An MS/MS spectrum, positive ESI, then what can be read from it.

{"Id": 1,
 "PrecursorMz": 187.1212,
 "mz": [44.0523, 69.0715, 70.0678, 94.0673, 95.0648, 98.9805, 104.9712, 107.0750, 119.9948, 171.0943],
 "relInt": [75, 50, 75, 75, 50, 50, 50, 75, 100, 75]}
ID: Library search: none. No formula scored well. Small ions: 94.0673 C6H8N+, 69.0715 C5H9+. Retention time: 4.5 min.

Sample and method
Source: Haliotis discus hannai
Instrument: ABI Sciex 5600 TripleTOF
Acclimation: 30 °C for 62 days
Treatment: 31 °C acute heat for 3 hours
Method: positive ion mode, HILIC
Material: hepatopancreas
Run details: chromatography: HILIC; Acquity UPLC BEH Amide (100 x 2.1mm, 1.7µm); heat exposure: group H exposure to 31°C for 3hours
Dataset: Metabolomics Adaptation of Juvenile Pacific Abalone Haliotis discus hannai to Heat Stress
